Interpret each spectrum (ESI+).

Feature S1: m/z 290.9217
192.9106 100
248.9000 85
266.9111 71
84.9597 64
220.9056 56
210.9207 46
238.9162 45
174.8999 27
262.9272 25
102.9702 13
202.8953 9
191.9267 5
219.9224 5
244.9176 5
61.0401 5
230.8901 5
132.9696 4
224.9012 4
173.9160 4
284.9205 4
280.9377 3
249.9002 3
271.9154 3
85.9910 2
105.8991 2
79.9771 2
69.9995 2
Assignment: Likely inorganic or metal-containing ion. RT = 12.5 min

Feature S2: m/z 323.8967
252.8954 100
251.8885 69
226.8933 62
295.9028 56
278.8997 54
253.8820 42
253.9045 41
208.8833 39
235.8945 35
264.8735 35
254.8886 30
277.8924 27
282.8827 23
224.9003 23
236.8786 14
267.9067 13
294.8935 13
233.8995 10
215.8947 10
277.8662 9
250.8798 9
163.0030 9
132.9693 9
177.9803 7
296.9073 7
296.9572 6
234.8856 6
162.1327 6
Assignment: Likely inorganic or metal-containing ion. RT = 12.5 min

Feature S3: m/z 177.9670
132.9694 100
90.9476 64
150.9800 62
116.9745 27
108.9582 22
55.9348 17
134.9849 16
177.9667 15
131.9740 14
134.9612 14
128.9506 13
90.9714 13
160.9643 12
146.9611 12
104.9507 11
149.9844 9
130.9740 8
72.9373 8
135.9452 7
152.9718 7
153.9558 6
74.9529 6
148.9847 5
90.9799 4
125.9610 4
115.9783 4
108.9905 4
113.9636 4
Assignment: Likely inorganic or metal-containing ion. RT = 12.5 min

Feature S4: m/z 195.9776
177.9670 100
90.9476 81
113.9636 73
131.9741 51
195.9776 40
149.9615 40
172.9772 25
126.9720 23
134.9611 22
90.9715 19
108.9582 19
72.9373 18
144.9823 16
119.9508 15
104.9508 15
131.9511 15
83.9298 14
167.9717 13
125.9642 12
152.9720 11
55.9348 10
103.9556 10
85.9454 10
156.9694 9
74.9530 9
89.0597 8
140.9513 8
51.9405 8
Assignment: Likely inorganic or metal-containing ion. RT = 12.4 min

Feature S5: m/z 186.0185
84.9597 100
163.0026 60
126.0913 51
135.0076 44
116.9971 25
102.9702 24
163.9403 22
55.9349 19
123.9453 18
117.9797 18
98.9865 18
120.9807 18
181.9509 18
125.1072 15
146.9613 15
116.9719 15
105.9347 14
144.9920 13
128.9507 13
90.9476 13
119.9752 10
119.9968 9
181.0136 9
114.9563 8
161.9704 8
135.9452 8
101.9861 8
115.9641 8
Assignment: No confident formula. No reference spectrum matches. RT = 12.5 min

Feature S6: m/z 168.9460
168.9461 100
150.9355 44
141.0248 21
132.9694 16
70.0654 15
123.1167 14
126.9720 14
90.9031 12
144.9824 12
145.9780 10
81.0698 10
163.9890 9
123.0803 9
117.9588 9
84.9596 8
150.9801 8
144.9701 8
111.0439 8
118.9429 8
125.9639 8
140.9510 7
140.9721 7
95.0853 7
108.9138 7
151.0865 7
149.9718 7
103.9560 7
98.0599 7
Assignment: Likely metal adduct ion. RT = 12.4 min

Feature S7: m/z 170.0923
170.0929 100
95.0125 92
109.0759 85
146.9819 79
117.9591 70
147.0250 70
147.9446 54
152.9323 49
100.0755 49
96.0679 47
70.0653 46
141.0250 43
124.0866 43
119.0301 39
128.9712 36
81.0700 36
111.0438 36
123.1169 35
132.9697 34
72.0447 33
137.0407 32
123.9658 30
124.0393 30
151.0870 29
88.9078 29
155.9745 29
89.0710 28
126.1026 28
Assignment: [M+H]+ of C7H11N3O2; best candidate, uncertain: Ipronidazole, CC(C)c1ncc([N+](=O)[O-])n1C. RT = 12.4 min

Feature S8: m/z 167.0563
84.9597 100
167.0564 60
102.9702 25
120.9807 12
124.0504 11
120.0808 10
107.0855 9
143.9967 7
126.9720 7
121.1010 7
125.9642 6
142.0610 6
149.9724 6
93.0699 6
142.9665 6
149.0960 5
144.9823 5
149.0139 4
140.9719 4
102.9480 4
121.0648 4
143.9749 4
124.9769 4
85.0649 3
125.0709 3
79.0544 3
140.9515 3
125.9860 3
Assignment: Ion C6H7N4O2+, likely [M+H]+ of C6H6N4O2; structure open. Some main peaks are unassigned, so the spectrum may be mixed. RT = 12.5 min

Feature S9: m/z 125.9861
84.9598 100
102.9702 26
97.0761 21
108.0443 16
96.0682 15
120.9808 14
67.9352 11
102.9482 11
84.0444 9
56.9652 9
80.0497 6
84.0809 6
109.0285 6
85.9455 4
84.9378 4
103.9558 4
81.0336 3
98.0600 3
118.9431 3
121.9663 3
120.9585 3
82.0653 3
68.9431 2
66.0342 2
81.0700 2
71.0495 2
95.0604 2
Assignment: No confident formula. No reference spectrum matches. RT = 12.4 min

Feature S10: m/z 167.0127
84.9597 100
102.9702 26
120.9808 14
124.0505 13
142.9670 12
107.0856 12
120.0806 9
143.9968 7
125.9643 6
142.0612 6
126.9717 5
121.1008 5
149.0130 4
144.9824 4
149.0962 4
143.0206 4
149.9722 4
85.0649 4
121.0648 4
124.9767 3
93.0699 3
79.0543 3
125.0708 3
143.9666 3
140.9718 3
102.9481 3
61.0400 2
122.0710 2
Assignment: Likely inorganic or metal-containing ion. A better scan would help confirm this. RT = 12.4 min

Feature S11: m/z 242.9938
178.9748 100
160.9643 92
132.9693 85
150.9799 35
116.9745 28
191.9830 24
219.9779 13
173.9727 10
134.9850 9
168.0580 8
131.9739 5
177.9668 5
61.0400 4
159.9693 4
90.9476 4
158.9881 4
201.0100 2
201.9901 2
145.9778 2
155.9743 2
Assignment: Likely inorganic or metal-containing ion. RT = 12.4 min

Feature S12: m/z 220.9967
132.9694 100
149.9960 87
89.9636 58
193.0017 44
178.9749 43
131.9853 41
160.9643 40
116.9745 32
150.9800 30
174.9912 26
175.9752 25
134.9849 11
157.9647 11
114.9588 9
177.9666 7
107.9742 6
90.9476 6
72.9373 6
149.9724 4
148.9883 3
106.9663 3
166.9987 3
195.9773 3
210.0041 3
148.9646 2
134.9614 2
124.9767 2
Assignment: Likely inorganic or metal-containing ion. RT = 12.5 min

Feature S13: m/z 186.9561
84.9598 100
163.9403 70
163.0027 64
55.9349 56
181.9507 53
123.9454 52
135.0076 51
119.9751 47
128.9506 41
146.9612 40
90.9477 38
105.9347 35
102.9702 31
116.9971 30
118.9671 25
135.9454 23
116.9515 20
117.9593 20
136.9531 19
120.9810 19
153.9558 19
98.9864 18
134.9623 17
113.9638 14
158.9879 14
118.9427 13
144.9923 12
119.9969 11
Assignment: Likely inorganic or metal-containing ion. RT = 12.5 min

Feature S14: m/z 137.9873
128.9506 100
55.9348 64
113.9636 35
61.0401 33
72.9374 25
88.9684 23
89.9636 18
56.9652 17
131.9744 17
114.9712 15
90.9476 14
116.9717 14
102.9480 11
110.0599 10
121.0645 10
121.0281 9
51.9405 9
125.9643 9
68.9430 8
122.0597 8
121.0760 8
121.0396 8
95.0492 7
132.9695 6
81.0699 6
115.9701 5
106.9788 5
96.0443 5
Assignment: Likely inorganic or metal-containing ion. RT = 12.4 min

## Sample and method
Species: Homo sapiens
Mass spectrometer: Q Exactive
Study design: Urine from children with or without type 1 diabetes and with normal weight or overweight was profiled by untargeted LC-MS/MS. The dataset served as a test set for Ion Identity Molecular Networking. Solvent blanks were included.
Sample metadata: method: C18 RP-UHPLC, positive mode, Q Exactive; material: urine
Study: IIN - Seed Urine Data
Tags: Urine, Diabetes, Human
